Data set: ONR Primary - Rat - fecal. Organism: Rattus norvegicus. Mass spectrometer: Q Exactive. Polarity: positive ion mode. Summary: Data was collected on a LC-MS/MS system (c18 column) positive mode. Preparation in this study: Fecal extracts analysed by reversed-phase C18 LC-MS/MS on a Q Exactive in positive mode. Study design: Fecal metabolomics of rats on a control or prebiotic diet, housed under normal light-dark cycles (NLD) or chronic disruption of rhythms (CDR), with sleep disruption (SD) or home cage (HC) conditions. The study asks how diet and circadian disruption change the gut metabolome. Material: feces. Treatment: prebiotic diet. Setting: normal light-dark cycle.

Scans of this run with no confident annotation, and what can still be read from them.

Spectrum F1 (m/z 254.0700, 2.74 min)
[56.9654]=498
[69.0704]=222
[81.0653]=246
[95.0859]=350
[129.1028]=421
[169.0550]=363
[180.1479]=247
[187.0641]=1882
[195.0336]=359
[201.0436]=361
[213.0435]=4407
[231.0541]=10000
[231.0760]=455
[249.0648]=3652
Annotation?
Reads as metal adduct ion.

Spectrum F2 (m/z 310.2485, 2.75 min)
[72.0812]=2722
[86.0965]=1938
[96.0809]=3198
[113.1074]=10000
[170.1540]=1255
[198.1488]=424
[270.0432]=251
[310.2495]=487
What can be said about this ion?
Tentative composition C17H32N3O2+.
Annotated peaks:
72.0812: C4H10N+
86.0965: C5H12N+
96.0809: C6H10N+
113.1074: C6H13N2+
170.1540: C10H20NO+
198.1488: C11H20NO2+
310.2495: precursor

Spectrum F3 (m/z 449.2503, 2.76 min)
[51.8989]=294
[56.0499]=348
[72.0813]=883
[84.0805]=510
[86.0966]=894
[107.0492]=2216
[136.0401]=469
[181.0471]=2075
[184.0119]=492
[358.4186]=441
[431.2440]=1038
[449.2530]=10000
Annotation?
By mass alone: 107.0492 C7H7O+, 86.0966 C5H12N+, 84.0805 C5H10N+, 72.0813 C4H10N+, 56.0499 C3H6N+.

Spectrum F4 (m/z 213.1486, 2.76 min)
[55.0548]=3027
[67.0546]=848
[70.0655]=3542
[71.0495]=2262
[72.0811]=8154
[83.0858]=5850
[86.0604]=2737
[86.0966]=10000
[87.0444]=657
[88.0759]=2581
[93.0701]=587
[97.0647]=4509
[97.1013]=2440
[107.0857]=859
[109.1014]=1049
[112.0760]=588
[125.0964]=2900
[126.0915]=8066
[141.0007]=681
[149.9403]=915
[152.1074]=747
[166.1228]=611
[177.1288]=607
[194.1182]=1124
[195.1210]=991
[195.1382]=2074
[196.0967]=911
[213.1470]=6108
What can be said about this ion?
Precursor loses H2O to 195.1382. By mass alone: 166.1228 C10H16NO+, 152.1074 C9H14NO+, 125.0964 C8H13O+, 109.1014 C8H13+, 107.0857 C8H11+, 97.1013 C7H13+, 97.0647 C6H9O+, 93.0701 C7H9+, 87.0444 C4H7O2+, 83.0858 C6H11+, 71.0495 C4H7O+, 67.0546 C5H7+, 55.0548 C4H7+.

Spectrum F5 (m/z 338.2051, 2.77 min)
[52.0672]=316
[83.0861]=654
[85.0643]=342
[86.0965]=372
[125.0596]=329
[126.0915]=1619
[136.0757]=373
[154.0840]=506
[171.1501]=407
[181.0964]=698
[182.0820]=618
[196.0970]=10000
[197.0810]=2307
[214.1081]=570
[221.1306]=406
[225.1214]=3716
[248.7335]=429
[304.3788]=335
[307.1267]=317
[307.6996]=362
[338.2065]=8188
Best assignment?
Composition C15H29N3NaO4+; not identified further. This scan alone may not settle the call.
Annotated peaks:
83.0861: C6H11+
126.0915: C7H12NO+
154.0840: C6H13NNaO2+
171.1501: C9H19N2O+
181.0964: C9H13N2O2+
182.0820: C9H12NO3+
196.0970: C10H14NO3+
197.0810: C10H13O4+
214.1081: C10H16NO4+
225.1214: C9H18N2NaO3+
338.2065: precursor

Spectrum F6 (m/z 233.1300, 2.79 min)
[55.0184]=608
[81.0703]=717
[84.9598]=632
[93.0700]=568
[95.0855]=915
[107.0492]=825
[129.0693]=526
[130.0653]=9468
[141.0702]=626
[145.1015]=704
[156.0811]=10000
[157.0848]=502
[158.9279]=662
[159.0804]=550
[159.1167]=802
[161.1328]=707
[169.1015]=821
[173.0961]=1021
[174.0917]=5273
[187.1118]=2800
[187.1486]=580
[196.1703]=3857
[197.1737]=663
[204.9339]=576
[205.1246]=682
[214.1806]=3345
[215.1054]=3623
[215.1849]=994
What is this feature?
By mass alone: 169.1015 C13H13+, 161.1328 C12H17+, 159.1167 C12H15+, 156.0811 C11H10N+, 145.1015 C11H13+, 141.0702 C11H9+, 130.0653 C9H8N+, 107.0492 C7H7O+, 95.0855 C7H11+, 93.0700 C7H9+, 81.0703 C6H9+, 55.0184 C3H3O+.

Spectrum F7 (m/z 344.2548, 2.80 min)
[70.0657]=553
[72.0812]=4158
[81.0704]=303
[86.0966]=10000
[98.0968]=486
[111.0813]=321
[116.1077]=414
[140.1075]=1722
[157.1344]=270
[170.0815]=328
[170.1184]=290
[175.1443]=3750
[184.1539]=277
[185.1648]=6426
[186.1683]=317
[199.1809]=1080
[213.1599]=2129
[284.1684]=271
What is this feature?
[M+H]+ of C17H33N3O4; a weak lead is Val-Leu-Ile, CCC(C)C(NC(=O)C(CC(C)C)NC(=O)C(N)C(C)C)C(=O)O or something close to it.
Annotated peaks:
70.0657: C4H8N+
72.0812: C4H10N+
86.0966: C5H12N+
98.0968: C6H12N+
116.1077: C6H14NO+
140.1075: C8H14NO+
175.1443: C8H19N2O2+
185.1648: C10H21N2O+
199.1809: C11H23N2O+
213.1599: C11H21N2O2+
Ranked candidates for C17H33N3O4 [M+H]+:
Val-Ile-Ile, CCC(C)C(NC(=O)C(NC(=O)C(N)C(C)C)C(C)CC)C(=O)O: 6%
Val-Ile-Leu, CCC(C)C(NC(=O)C(N)C(C)C)C(=O)NC(CC(C)C)C(=O)O: 4%
Val-Leu-Ile, CCC(C)C(NC(=O)C(CC(C)C)NC(=O)C(N)C(C)C)C(=O)O: 3%
none of these: 87%

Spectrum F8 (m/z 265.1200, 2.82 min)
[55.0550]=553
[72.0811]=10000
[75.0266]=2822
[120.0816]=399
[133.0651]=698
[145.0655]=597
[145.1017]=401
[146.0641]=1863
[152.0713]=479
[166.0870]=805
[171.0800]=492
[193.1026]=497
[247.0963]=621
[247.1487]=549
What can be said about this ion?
Tentative composition C16H18NaO2+. This ion alone may not settle the call. Some main peaks are unassigned, so the spectrum may be mixed.

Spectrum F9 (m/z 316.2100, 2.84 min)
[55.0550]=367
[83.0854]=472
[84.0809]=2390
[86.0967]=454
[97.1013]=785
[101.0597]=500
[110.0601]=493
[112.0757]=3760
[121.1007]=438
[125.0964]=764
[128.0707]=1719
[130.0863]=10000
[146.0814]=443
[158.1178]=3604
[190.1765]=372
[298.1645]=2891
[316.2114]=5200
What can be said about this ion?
Tentative composition C16H30NO5+.
Annotated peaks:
83.0854: C6H11+
84.0809: C5H10N+
86.0967: C5H12N+
97.1013: C7H13+
101.0597: C5H9O2+
110.0601: C6H8NO+
112.0757: C6H10NO+
121.1007: C9H13+
125.0964: C8H13O+
128.0707: C6H10NO2+
130.0863: C6H12NO2+
146.0814: C6H12NO3+
158.1178: C8H16NO2+
316.2114: precursor

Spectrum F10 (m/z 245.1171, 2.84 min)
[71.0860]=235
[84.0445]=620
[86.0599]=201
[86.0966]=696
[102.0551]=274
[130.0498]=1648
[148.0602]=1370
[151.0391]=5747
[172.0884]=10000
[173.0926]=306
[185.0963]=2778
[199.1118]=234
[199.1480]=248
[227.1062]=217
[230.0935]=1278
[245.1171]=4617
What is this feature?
Ion C15H17O3+, likely [M+H]+ of C15H16O3; structure open.
Annotated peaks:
151.0391: C8H7O3+ loss of C7H10
172.0884: C12H12O+•
185.0963: C13H13O+ loss of C2H4O2
230.0935: C14H14O3+•
245.1171: precursor

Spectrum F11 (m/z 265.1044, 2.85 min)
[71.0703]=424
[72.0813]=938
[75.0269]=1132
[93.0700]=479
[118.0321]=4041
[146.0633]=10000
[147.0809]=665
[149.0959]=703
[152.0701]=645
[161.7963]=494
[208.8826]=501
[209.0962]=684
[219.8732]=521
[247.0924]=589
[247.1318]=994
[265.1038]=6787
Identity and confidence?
Composition C12H18NaO5+; not identified further. This ion alone may not settle the call. Some main peaks are unassigned, so the spectrum may be mixed.

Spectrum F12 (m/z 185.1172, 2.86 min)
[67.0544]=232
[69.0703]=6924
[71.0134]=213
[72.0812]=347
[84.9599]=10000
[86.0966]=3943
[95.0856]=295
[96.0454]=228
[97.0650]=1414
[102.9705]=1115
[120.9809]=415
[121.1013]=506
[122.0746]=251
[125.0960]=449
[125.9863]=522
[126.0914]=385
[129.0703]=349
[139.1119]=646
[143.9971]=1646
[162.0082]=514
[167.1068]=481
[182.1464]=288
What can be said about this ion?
By mass alone: 139.1119 C9H15O+, 121.1013 C9H13+, 97.0650 C6H9O+, 69.0703 C5H9+.

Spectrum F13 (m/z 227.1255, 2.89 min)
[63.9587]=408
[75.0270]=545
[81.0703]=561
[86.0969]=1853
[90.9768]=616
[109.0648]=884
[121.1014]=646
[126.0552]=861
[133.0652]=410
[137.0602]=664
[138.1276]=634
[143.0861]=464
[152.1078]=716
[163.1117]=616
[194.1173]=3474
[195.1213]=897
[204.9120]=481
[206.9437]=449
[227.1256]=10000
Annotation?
By mass alone: 152.1078 C9H14NO+, 86.0969 C5H12N+.

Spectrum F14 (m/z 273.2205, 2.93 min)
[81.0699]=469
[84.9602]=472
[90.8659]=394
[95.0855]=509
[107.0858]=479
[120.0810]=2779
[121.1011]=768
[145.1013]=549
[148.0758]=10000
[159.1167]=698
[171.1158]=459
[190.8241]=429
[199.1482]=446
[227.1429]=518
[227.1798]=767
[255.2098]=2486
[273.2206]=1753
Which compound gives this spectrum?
Precursor loses H2O to 255.2098. By mass alone: 159.1167 C12H15+, 145.1013 C11H13+, 121.1011 C9H13+, 95.0855 C7H11+.

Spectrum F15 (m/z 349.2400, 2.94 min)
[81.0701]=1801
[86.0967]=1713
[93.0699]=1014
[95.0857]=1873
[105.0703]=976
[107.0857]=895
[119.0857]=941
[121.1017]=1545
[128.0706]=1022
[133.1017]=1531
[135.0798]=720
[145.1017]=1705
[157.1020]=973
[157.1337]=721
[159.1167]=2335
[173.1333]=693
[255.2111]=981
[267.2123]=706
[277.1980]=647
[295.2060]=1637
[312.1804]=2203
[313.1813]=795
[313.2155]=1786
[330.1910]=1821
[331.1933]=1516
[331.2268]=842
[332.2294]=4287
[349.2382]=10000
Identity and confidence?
By mass alone: 173.1333 C13H17+, 159.1167 C12H15+, 157.1020 C12H13+, 145.1017 C11H13+, 133.1017 C10H13+, 128.0706 C6H10NO2+, 121.1017 C9H13+, 119.0857 C9H11+, 107.0857 C8H11+, 105.0703 C8H9+, 95.0857 C7H11+, 93.0699 C7H9+, 86.0967 C5H12N+, 81.0701 C6H9+.

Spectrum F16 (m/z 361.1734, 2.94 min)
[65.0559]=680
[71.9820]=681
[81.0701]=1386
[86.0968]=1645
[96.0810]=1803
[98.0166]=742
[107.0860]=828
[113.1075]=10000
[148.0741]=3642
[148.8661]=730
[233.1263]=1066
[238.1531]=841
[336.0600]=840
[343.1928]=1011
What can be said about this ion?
By mass alone: 113.1075 C6H13N2+, 107.0860 C8H11+, 96.0810 C6H10N+, 86.0968 C5H12N+, 81.0701 C6H9+. Tentative formulas, best first: C17H26N2NaO5+, score 0.16.

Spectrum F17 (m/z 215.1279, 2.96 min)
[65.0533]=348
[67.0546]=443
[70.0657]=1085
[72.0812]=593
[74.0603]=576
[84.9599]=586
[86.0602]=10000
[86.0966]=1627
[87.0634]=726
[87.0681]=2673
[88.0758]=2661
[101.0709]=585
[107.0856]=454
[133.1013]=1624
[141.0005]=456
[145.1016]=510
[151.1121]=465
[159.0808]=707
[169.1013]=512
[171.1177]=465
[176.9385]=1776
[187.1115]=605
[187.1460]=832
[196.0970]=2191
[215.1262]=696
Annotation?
By mass alone: 86.0966 C5H12N+, 72.0812 C4H10N+, 70.0657 C4H8N+.

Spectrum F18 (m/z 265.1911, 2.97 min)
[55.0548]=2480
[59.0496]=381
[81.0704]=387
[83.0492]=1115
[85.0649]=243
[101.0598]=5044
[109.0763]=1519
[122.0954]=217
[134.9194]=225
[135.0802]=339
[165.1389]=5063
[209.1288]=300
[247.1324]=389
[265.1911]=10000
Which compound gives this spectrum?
Tentative composition C15H25N2O2+.
Annotated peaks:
55.0548: C4H7+
59.0496: C3H7O+
81.0704: C6H9+
83.0492: C5H7O+
85.0649: C5H9O+
101.0598: C5H9O2+
109.0763: C6H9N2+
135.0802: C9H11O+
165.1389: C10H17N2+
209.1288: C11H17N2O2+ loss of C4H8
265.1911: precursor

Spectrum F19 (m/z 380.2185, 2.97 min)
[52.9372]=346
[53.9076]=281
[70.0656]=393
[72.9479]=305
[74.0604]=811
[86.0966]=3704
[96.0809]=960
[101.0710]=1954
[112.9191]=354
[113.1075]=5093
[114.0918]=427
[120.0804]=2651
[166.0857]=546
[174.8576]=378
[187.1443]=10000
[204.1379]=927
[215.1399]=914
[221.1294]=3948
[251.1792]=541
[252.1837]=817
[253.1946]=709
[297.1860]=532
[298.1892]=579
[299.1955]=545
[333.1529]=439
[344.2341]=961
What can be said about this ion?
Ion C19H30N3O5+, likely [M+H]+ of C19H29N3O5; structure open. This scan alone may not settle the call.
Annotated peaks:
74.0604: C3H8NO+
86.0966: C5H12N+
96.0809: C6H10N+
101.0710: C4H9N2O+
113.1075: C6H13N2+
114.0918: C6H12NO+
120.0804: C8H10N+
166.0857: C9H12NO2+
187.1443: C9H19N2O2+
204.1379: C13H18NO+
215.1399: C10H19N2O3+
221.1294: C12H17N2O2+
Ranked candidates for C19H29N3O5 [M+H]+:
Thr-Phe-Ile, CCC(C)C(NC(=O)C(Cc1ccccc1)NC(=O)C(N)C(C)O)C(=O)O: 11%
Thr-Phe-Leu, CC(C)CC(NC(=O)C(Cc1ccccc1)NC(=O)C(N)C(C)O)C(=O)O: 3%
none of these: 86%
